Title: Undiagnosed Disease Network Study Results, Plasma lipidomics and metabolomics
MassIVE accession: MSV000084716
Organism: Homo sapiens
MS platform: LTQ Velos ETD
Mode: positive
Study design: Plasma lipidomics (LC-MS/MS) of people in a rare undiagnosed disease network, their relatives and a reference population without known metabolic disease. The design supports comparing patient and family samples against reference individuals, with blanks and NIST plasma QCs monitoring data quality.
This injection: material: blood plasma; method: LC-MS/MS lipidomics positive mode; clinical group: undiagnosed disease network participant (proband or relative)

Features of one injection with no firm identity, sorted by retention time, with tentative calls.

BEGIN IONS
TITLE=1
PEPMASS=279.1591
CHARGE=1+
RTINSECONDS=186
95.0852 49 C7H11+
104.0964 24
109.1010 41 C8H13+
123.1174 43 C9H15+
127.9947 22
129.9918 21
133.8602 26
137.1319 27
149.0233 999 C8H5O3+
175.9718 20
218.0998 49
219.1071 133
220.1148 25
220.9704 50
261.2213 57
262.1812 32
END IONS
Ion formula C16H23O4+; adduct and structure open. Likely class: Benzene and substituted derivatives. A better scan would help confirm this.
Candidates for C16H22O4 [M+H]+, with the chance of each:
  Dibutyl phthalate, CCCCOC(=O)c1ccccc1C(=O)OCCCC, p=0.24
  Diisobutyl phthalate, CC(C)COC(=O)c1ccccc1C(=O)OCC(C)C, p=0.05
  Octyl hydrogen phthalate, CCCCCCCCOC(=O)c1ccccc1C(=O)O, p=0.04
  none of these, p=0.67

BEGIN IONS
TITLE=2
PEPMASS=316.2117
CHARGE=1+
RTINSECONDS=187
102.0912 24 C5H12NO+
123.1169 12
154.1310 9
159.0652 23 C7H11O4+
176.0918 120 C7H14NO4+
184.1702 10
216.1231 411 C10H18NO4+
255.1599 15
256.1628 69
257.1586 11
257.1790 19
260.1494 15
316.2121 999 C16H30NO5+ precursor
END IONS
C16H30NO5+; most likely C16H29NO5 as [M+H]+. No structure assigned.
Candidates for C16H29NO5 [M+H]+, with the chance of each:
  COC(=O)CCC(=O)OCCN1C(C)(C)CC(O)CC1(C)C, p=0.37
  C=C(CC(=O)OC)OOCCN1C(C)(C)CC(O)CC1(C)C, p=0.17
  none of these, p=0.46

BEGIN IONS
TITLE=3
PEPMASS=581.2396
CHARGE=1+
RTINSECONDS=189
229.0975 38
241.0974 262 C14H13N2O2+
251.1175 45 C16H15N2O+
253.0974 999 C15H13N2O2+
255.1121 36
283.1078 989 C16H15N2O3+
295.1078 729 C17H15N2O3+
297.1234 342 C17H17N2O3+
299.1393 200 C17H19N2O3+
402.1820 84 C24H24N3O3+
430.1766 223 C25H24N3O4+
446.1712 29
463.2136 209 C29H27N4O2+
503.2067 26
508.2125 62 C32H30NO5+ loss of CH3N3O
519.2413 48
521.2167 65 C31H29N4O4+ loss of C2H4O2
522.2266 258
535.2332 38
537.2489 338 C32H33N4O4+ loss of CO2
563.2283 123 C33H31N4O5+ loss of H2O
581.2382 687 C33H33N4O6+ precursor
END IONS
C33H33N4O6+; most likely C33H32N4O6 as [M+H]+. No structure assigned. Likely class: Tetrapyrroles and derivatives.
Candidates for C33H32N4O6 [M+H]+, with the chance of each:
  C#CC1=C(C)C(=O)NC1=Cc1[nH]c(C=C2N=C(C=C3NC(=O)C(C=C)=C3C)C(C)=C2CCC(=O)O)c(CCC(=O)O)c1C (in silico), p=0.07
  C=CC1=C(C)C(=Cc2[nH]c(C=C3NC(=O)C(C=CC(=O)O)=C3C)c(C)c2C=C)N=C1C=C1NC(=O)C(CCC(=O)O)=C1C (in silico), p=0.03
  none of these, p=0.90

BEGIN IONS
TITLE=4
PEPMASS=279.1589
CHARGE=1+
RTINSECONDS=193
95.0854 82 C7H11+
109.1025 36
149.0234 999 C8H5O3+
149.8312 29
183.0280 25
191.1410 33
215.1439 26
219.2593 25
220.9710 49
238.0007 28
261.2211 35
END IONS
[M+H]+ of C16H22O4; a weak lead is Dibutyl phthalate, CCCCOC(=O)c1ccccc1C(=O)OCCCC or something close to it. Likely class: Benzene and substituted derivatives.
Candidates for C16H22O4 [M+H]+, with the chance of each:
  Dibutyl phthalate, CCCCOC(=O)c1ccccc1C(=O)OCCCC, p=0.51
  Diisobutyl phthalate, CC(C)COC(=O)c1ccccc1C(=O)OCC(C)C, p=0.07
  MEHP, CCCCC(CC)COC(=O)c1ccccc1C(=O)O, p=0.05
  none of these, p=0.37

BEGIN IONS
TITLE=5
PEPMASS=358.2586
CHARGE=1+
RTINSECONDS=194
95.0853 51 C7H11+
137.1325 162 C10H17+
144.1019 19 C7H14NO2+
145.0496 26 C6H9O4+
155.1431 148 C10H19O+
161.1326 9 C12H17+
179.1431 11 C12H19O+
197.1537 6
281.1743 7 C16H25O4+ loss of C3H11NO
299.1853 57 C16H27O5+ loss of C3H9N
358.2585 999 C19H36NO5+ precursor
END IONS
C19H36NO5+; most likely C19H35NO5 as [M+H]+. No structure assigned.

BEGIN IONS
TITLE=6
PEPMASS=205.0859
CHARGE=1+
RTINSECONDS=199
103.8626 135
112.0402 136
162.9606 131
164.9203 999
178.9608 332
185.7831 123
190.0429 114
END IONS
Best ion formula, uncertain: C12H13O3+. A better scan would help confirm this.

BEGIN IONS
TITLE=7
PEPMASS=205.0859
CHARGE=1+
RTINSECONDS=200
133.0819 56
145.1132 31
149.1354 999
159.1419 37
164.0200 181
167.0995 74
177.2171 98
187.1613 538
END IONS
Best ion formula, uncertain: C12H13O3+. A better scan would help confirm this. Some main peaks are unassigned, so the spectrum may be mixed.

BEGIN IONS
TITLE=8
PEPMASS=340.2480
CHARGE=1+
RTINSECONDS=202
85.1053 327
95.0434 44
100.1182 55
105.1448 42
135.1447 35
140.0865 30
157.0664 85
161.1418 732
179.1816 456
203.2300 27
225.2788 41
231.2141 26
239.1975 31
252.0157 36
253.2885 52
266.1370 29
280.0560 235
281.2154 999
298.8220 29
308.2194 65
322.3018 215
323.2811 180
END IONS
Best ion formula, uncertain: C19H34NO4+. Some main peaks are unassigned, so the spectrum may be mixed.

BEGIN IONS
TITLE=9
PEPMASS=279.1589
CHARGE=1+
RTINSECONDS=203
93.0690 30
95.0850 80 C7H11+
109.1011 89 C8H13+
123.1164 55 C9H15+
137.1321 69 C10H17+
140.8194 21
149.0232 999 C8H5O3+
149.1318 36
180.9573 27
219.2107 31
220.9701 72
252.9284 25
261.2218 85
262.1797 39
275.9518 30
END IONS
C16H23O4+; most likely C16H22O4 as [M+H]+. No structure assigned. Likely class: Benzene and substituted derivatives.
Candidates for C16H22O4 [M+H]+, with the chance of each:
  Dibutyl phthalate, CCCCOC(=O)c1ccccc1C(=O)OCCCC, p=0.30
  Diisobutyl phthalate, CC(C)COC(=O)c1ccccc1C(=O)OCC(C)C, p=0.07
  MEHP, CCCCC(CC)COC(=O)c1ccccc1C(=O)O, p=0.05
  none of these, p=0.58

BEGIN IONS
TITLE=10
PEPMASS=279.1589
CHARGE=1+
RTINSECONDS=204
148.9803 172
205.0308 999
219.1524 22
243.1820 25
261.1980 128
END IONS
Ion formula C16H23O4+; adduct and structure open. A better scan would help confirm this. Some main peaks are unassigned, so the spectrum may be mixed.

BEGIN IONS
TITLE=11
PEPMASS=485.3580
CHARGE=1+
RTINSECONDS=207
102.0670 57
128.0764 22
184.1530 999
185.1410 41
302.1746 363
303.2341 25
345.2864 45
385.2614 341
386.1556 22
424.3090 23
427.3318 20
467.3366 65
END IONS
Ion formula C26H49N2O6+; adduct and structure open. A better scan would help confirm this. Some main peaks are unassigned, so the spectrum may be mixed.

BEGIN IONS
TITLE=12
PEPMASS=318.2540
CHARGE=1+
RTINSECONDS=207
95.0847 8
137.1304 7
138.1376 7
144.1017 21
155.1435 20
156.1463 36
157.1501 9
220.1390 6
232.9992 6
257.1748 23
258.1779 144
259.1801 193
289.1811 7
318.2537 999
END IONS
Losses from the precursor: C3H9N to 259.1801. Small ions: 155.1435 C10H19O+. No confident formula. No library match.

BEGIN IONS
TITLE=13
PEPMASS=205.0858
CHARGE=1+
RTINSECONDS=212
95.1094 122
97.0814 42
133.1456 74
135.1462 87
149.0964 999 C10H13O+ loss of C2O2
163.9946 43
167.1071 34
END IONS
Best ion formula, uncertain: C12H13O3+.
Candidates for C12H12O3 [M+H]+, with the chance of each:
  4-ethyl-7-methoxycoumarin, CCc1cc(=O)oc2cc(OC)ccc12, p=0.24
  none of these, p=0.76

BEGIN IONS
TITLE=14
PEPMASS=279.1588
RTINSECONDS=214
95.0856 63 C7H11+
109.1010 55 C8H13+
123.1177 61 C9H15+
137.1321 61 C10H17+
149.0233 999 C8H5O3+
201.0468 54
209.1507 42
220.9718 64
261.2227 65
END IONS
[M+H]+ of C16H22O4; a weak lead is Dibutyl phthalate, CCCCOC(=O)c1ccccc1C(=O)OCCCC or something close to it. Likely class: Benzene and substituted derivatives.
Candidates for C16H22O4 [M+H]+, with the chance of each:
  Dibutyl phthalate, CCCCOC(=O)c1ccccc1C(=O)OCCCC, p=0.51
  Diisobutyl phthalate, CC(C)COC(=O)c1ccccc1C(=O)OCC(C)C, p=0.07
  MEHP, CCCCC(CC)COC(=O)c1ccccc1C(=O)O, p=0.05
  none of these, p=0.37

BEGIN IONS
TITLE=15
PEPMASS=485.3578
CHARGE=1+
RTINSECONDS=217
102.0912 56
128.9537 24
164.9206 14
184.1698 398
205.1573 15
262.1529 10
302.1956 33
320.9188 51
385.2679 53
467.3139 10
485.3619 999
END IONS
Small ions: 102.0912 C5H12NO+. Candidate ion formulas, none certain: C26H49N2O6+ (score 0.23, explains 47%). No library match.

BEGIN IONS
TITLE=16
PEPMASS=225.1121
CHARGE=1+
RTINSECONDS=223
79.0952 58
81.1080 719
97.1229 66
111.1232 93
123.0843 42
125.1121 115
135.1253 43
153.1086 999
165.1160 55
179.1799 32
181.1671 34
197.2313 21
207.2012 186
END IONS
Best ion formula, uncertain: C12H17O4+. A better scan would help confirm this. Some main peaks are unassigned, so the spectrum may be mixed.

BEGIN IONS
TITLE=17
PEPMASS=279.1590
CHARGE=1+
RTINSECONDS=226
95.0852 75 C7H11+
97.9833 26
109.1013 82 C8H13+
115.0122 21
123.1170 53 C9H15+
128.8447 29
149.0234 999 C8H5O3+
173.1306 32
186.2338 26
196.9251 28
207.8481 25
220.9718 36
221.7672 27
254.1688 23
261.2202 48
262.1810 36
267.7726 24
END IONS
C16H23O4+; most likely C16H22O4 as [M+H]+. No structure assigned. Likely class: Benzene and substituted derivatives. A better scan would help confirm this.
Candidates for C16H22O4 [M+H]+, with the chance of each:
  Dibutyl phthalate, CCCCOC(=O)c1ccccc1C(=O)OCCCC, p=0.08
  Diisobutyl phthalate, CC(C)COC(=O)c1ccccc1C(=O)OCC(C)C, p=0.03
  Octyl hydrogen phthalate, CCCCCCCCOC(=O)c1ccccc1C(=O)O, p=0.03
  none of these, p=0.86

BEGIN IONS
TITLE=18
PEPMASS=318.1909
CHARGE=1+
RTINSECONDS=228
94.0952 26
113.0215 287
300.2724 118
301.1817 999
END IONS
Best ion formula, uncertain: C15H28NO6+. A better scan would help confirm this. Some main peaks are unassigned, so the spectrum may be mixed.

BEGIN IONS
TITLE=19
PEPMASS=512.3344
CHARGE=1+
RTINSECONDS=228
104.1068 381 C5H14NO+
164.9210 20
184.0733 999 C5H15NO4P+
258.1097 23
494.3237 102 C24H49NO7P+ loss of H2O
512.3355 360 C24H51NO8P+ precursor
END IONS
Tentatively the lipid LPC 16:0;O (C24H50NO8P, [M+H]+).

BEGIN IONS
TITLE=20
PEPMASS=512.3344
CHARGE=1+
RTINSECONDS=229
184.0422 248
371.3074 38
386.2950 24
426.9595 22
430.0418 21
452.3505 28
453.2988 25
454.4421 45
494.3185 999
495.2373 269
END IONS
Ion formula C24H51NO8P+; adduct and structure open. A better scan would help confirm this.

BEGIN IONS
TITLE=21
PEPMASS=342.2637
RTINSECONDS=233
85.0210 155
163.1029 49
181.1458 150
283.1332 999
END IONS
Best ion formula, uncertain: C19H36NO4+. A better scan would help confirm this. Some main peaks are unassigned, so the spectrum may be mixed.

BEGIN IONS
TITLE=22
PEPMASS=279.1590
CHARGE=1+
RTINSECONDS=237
95.0851 207 C7H11+
109.1012 146 C8H13+
121.1011 45 C9H13+
123.1167 125 C9H15+
127.1115 45 C8H15O+
128.8607 28
133.1004 34
135.1174 49 C10H15+
137.1322 95 C10H17+
147.1125 27
149.0233 999 C8H5O3+
151.1488 43 C11H19+
163.1494 32
173.1334 44
195.1385 39
209.1533 44 C13H21O2+ loss of C3H2O2
220.9713 43
223.1678 31
237.1895 28
243.2086 39
261.2219 87
262.1771 38
END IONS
C16H23O4+; most likely C16H22O4 as [M+H]+. No structure assigned. Likely class: Benzene and substituted derivatives.
Candidates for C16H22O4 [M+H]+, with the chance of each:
  Dibutyl phthalate, CCCCOC(=O)c1ccccc1C(=O)OCCCC, p=0.30
  Diisobutyl phthalate, CC(C)COC(=O)c1ccccc1C(=O)OCC(C)C, p=0.07
  MEHP, CCCCC(CC)COC(=O)c1ccccc1C(=O)O, p=0.05
  none of these, p=0.58
